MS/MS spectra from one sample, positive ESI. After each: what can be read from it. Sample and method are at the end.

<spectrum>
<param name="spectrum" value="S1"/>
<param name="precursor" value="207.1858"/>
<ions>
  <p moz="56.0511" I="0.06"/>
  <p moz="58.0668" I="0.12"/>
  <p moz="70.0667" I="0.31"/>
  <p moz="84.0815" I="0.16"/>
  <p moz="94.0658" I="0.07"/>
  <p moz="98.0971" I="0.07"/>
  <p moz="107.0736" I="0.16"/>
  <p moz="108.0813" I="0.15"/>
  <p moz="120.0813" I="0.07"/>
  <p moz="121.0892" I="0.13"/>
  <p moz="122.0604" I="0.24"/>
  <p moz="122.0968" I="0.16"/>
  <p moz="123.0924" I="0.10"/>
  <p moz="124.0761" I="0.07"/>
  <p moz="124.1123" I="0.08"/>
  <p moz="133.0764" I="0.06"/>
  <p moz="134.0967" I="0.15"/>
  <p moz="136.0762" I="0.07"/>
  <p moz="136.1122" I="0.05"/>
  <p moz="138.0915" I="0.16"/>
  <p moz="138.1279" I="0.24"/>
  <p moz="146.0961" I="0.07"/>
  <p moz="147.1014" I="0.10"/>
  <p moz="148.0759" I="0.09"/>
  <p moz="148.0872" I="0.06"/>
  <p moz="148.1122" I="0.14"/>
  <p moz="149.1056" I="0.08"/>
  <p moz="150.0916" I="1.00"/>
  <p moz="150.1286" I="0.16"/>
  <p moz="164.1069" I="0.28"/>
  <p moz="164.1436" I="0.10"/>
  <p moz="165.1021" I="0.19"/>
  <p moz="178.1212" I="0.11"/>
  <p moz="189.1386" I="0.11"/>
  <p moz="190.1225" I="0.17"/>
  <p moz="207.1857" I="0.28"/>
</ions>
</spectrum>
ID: Best ion formula, uncertain: C13H23N2+. This spectrum alone may not be enough to confirm it. The spectrum may be mixed. RT 992 s. Energy setting: 40.

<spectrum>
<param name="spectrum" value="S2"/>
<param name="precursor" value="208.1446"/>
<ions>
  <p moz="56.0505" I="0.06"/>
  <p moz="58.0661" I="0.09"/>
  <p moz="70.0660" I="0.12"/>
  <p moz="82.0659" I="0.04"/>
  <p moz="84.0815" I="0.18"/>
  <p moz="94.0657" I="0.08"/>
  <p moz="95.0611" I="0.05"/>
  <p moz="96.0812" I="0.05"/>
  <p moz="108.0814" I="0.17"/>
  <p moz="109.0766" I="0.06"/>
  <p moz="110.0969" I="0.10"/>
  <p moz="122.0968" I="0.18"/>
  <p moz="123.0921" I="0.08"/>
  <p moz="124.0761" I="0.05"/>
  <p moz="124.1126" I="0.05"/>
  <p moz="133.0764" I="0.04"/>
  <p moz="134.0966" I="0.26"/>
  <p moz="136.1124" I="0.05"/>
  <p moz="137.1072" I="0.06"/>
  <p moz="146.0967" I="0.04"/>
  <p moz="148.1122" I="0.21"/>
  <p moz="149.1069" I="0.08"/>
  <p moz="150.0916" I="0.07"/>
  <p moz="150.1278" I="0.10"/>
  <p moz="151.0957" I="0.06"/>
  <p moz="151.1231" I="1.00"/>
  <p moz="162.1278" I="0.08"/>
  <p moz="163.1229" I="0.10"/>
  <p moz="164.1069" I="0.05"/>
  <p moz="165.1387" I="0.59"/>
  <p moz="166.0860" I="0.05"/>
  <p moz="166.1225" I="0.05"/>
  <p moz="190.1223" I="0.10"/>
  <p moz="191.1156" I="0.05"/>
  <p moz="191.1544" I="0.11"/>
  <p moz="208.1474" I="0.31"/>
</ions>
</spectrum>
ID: Best ion formula, uncertain: C11H18N3O+. This ion alone may not settle the call. The spectrum may be mixed. RT 1010 s. Energy setting: 40.
Peaks: m/z 56.0505 C3H6N+; m/z 58.0661 C3H8N+; m/z 70.0660 C4H8N+; m/z 82.0659 C5H8N+; m/z 84.0815 C5H10N+; m/z 94.0657 C6H8N+; m/z 95.0611 C5H7N2+; m/z 96.0812 C6H10N+; m/z 108.0814 C7H10N+; m/z 109.0766 C6H9N2+ (C5H9NO lost); m/z 110.0969 C7H12N+ (C4H6N2O lost); m/z 123.0921 C7H11N2+ (C4H7NO lost); m/z 124.0761 C7H10NO+ (C4H8N2 lost); m/z 124.1126 C8H14N+ (C3H4N2O lost); m/z 133.0764 C8H9N2+ (C3H9NO lost); m/z 136.1124 C9H14N+ (C2H4N2O lost); m/z 137.1072 C8H13N2+ (C3H5NO lost); m/z 146.0967 C10H12N+ (CH6N2O lost); m/z 148.1122 C10H14N+ (CH4N2O lost); m/z 150.0916 C9H12NO+ (C2H6N2 lost); m/z 150.1278 C10H16N+ (CH2N2O lost); m/z 151.1231 C9H15N2+ (C2H3NO lost); m/z 165.1387 C10H17N2+ (HNCO lost); m/z 208.1474 C11H18N3O+ precursor

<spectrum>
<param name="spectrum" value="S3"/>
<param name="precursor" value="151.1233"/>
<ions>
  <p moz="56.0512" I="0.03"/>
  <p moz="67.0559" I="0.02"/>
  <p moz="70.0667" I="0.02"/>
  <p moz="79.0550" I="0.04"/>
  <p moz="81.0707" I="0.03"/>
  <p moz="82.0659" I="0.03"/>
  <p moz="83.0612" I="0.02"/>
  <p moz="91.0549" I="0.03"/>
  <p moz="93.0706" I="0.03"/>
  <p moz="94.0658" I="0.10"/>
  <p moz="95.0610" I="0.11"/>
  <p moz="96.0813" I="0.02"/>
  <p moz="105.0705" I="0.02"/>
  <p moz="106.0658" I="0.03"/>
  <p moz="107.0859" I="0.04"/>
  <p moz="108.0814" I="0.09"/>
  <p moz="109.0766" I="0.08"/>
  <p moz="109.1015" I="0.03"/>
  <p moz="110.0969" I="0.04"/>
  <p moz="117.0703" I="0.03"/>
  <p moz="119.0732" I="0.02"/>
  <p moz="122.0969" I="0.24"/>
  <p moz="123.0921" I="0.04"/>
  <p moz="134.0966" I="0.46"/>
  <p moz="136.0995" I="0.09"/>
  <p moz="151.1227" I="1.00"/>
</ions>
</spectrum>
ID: Likely formula C9H14N2 ([M+H]+, ion C9H15N2+). RT 1023 s. Energy setting: 40.
Peaks: m/z 79.0550 C6H7+ (C3H8N2 lost); m/z 81.0707 C6H9+ (C3H6N2 lost); m/z 82.0659 C5H8N+ (C4H7N lost); m/z 83.0612 C4H7N2+ (C5H8 lost); m/z 91.0549 C7H7+ (C2H8N2 lost); m/z 93.0706 C7H9+ (C2H6N2 lost); m/z 94.0658 C6H8N+ (C3H7N lost); m/z 95.0610 C5H7N2+ (C4H8 lost); m/z 96.0813 C6H10N+ (C3H5N lost); m/z 105.0705 C8H9+ (CH6N2 lost); m/z 106.0658 C7H8N+ (C2H7N lost); m/z 107.0859 C8H11+ (CH4N2 lost); m/z 108.0814 C7H10N+ (C2H5N lost); m/z 109.0766 C6H9N2+ (C3H6 lost); m/z 109.1015 C8H13+ (CH2N2 lost); m/z 110.0969 C7H12N+ (C2H3N lost); m/z 123.0921 C7H11N2+ (C2H4 lost); m/z 151.1227 C9H15N2+ precursor

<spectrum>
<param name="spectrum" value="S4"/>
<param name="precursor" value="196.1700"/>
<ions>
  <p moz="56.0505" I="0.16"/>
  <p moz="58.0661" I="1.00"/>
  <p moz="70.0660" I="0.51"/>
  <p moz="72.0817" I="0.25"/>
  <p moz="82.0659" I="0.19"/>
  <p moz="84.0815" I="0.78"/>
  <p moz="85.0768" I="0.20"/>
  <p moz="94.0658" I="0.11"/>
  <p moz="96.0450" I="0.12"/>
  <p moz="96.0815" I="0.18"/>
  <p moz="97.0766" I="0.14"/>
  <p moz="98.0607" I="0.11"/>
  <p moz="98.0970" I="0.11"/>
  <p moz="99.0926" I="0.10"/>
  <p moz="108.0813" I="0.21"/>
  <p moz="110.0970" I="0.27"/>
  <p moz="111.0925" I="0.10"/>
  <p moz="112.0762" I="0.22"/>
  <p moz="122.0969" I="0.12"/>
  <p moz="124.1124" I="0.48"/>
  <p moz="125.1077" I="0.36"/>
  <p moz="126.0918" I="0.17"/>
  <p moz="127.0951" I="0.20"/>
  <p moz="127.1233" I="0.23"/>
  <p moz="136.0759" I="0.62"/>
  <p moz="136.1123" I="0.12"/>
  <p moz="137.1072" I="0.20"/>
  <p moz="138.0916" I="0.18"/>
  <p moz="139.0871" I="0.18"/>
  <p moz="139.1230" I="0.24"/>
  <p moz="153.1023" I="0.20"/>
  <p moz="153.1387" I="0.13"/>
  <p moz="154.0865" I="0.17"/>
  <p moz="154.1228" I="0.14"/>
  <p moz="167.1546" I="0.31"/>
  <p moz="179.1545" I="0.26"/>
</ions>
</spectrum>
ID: Best ion formula, uncertain: C12H22NO+. The spectrum may be mixed. RT 1070 s. Energy setting: 40.
Peaks: m/z 56.0505 C3H6N+; m/z 58.0661 C3H8N+; m/z 70.0660 C4H8N+; m/z 72.0817 C4H10N+; m/z 82.0659 C5H8N+; m/z 84.0815 C5H10N+; m/z 94.0658 C6H8N+; m/z 96.0450 C5H6NO+; m/z 96.0815 C6H10N+; m/z 98.0607 C5H8NO+ (C7H14 lost); m/z 98.0970 C6H12N+ (C6H10O lost); m/z 108.0813 C7H10N+ (C5H12O lost); m/z 110.0970 C7H12N+ (C5H10O lost); m/z 112.0762 C6H10NO+ (C6H12 lost); m/z 124.1124 C8H14N+ (C4H8O lost); m/z 126.0918 C7H12NO+ (C5H10 lost); m/z 136.1123 C9H14N+ (C3H8O lost); m/z 138.0916 C8H12NO+ (C4H10 lost); m/z 154.1228 C9H16NO+ (C3H6 lost)

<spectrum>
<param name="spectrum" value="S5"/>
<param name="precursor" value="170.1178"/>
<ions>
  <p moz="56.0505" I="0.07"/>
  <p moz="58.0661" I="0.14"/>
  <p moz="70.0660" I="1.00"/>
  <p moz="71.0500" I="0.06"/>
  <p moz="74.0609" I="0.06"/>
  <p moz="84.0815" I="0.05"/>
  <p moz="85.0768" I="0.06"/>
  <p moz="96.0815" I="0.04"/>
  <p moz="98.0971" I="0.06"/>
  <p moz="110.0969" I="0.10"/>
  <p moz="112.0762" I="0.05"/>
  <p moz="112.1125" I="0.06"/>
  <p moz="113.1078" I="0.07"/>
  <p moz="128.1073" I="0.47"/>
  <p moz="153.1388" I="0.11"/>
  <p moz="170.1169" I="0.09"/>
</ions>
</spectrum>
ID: Likely formula C9H15NO2 ([M+H]+, ion C9H16NO2+). The spectrum may be mixed. RT 1070 s. Energy setting: 40.
Peaks: m/z 56.0505 C3H6N+; m/z 58.0661 C3H8N+; m/z 70.0660 C4H8N+; m/z 71.0500 C4H7O+ (C5H9NO lost); m/z 74.0609 C3H8NO+ (C6H8O lost); m/z 84.0815 C5H10N+ (C4H6O2 lost); m/z 96.0815 C6H10N+ (C3H6O2 lost); m/z 98.0971 C6H12N+ (C3H4O2 lost); m/z 110.0969 C7H12N+ (C2H4O2 lost); m/z 112.0762 C6H10NO+ (C3H6O lost); m/z 112.1125 C7H14N+ (C2H2O2 lost); m/z 128.1073 C7H14NO+ (C2H2O lost); m/z 170.1169 C9H16NO2+ precursor

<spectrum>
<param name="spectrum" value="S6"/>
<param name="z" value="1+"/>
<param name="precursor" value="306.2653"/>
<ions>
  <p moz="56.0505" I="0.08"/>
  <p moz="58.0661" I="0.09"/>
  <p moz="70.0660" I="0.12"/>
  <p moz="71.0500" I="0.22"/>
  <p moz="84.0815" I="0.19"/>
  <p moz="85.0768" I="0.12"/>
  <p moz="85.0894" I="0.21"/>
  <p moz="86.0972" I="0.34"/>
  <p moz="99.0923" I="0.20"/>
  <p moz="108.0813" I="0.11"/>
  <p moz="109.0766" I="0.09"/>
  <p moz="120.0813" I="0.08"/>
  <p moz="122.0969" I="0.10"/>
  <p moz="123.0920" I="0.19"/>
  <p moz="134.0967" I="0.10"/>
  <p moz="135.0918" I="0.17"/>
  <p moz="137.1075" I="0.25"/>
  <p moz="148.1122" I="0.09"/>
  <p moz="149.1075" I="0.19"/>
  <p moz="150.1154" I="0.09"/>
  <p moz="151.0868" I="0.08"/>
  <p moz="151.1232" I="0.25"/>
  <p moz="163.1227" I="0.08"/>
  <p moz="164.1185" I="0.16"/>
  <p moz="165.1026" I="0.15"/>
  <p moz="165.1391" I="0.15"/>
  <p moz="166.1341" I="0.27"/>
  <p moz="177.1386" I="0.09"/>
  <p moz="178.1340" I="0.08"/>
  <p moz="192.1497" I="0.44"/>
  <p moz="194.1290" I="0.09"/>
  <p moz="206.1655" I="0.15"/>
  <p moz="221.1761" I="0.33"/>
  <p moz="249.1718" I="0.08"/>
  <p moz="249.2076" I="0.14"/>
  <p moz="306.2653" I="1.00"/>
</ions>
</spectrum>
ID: Low-mass fragments fit 165.1391 C10H17N2+, 123.0920 C7H11N2+, 109.0766 C6H9N2+, 99.0923 C5H11N2+, 86.0972 C5H12N+, 85.0768 C4H9N2+, 84.0815 C5H10N+, 71.0500 C4H7O+, 70.0660 C4H8N+. Possible markers: 86.0972 (leucine or isoleucine immonium), 84.0815 (lysine or pipecolate immonium), 70.0660 (proline immonium). No formula scored well. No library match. RT 1099 s. Energy setting: 40.

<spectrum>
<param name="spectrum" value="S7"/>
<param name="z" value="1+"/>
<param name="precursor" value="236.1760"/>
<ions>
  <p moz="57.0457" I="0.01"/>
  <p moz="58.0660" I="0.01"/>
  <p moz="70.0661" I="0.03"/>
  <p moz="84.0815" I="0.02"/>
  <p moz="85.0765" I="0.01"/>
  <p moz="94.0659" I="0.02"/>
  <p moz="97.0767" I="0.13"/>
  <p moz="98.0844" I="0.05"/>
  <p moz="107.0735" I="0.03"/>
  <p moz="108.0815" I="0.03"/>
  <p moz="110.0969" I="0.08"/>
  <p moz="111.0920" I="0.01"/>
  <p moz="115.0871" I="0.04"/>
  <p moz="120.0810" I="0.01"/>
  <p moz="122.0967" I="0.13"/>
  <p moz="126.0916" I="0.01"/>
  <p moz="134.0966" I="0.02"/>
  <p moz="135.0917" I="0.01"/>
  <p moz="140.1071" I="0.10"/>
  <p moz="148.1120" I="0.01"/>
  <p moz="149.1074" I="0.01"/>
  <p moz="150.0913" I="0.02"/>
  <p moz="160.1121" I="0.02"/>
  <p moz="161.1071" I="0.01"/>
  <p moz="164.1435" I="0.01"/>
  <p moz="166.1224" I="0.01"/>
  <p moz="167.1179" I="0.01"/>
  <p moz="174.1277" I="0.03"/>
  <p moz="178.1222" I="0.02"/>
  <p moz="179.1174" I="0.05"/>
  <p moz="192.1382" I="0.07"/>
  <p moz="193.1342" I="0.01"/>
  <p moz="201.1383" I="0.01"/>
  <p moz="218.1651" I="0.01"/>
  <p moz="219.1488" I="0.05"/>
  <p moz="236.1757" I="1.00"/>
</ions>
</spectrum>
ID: Low-mass fragments fit 115.0871 C5H11N2O+, 111.0920 C6H11N2+, 110.0969 C7H12N+, 108.0815 C7H10N+, 97.0767 C5H9N2+, 94.0659 C6H8N+, 85.0765 C4H9N2+, 84.0815 C5H10N+, 70.0661 C4H8N+, 58.0660 C3H8N+. Possible markers: 70.0661 (proline immonium). No formula scored well. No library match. RT 1189 s. Energy setting: 40.

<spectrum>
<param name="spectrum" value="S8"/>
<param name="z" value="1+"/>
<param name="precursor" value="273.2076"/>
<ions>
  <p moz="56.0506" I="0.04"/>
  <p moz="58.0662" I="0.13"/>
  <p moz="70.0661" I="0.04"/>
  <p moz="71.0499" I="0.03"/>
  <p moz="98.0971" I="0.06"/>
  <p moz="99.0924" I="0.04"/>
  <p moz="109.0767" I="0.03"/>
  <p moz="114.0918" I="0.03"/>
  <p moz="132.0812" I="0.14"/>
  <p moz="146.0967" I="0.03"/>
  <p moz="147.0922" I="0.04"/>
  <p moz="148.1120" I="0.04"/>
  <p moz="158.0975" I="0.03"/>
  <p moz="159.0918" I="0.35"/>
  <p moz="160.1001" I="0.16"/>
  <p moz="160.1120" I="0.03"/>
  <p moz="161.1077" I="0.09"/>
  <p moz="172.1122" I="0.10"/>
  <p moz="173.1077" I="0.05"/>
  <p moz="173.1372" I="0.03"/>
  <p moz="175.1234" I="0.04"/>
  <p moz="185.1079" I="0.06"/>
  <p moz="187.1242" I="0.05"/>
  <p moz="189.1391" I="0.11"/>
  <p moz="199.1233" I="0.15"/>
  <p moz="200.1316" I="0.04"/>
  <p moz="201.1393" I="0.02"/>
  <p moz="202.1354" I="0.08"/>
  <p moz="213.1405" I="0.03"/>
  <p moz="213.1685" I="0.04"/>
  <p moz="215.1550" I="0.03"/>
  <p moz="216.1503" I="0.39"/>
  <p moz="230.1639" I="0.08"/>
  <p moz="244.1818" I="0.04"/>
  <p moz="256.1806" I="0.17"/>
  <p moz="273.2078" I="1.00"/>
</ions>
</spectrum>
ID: Low-mass fragments fit 161.1077 C10H13N2+, 158.0975 C11H12N+, 147.0922 C9H11N2+, 132.0812 C9H10N+, 109.0767 C6H9N2+, 99.0924 C5H11N2+, 98.0971 C6H12N+, 71.0499 C4H7O+, 70.0661 C4H8N+. No formula scored well. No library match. RT 1196 s. Energy setting: 40.

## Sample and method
Organism or sample type: Mus musculus
MS platform: Thermo Q Exactive Plus Orbitrap
This injection: material: heart; time: 8 weeks post-surgery; method: positive ion mode, reversed phase C18; genotype: cardiomyocyte-specific Fgf21 knockout (aMHC-Cre); treatment: transverse aortic constriction; sample source: Heart
Dataset: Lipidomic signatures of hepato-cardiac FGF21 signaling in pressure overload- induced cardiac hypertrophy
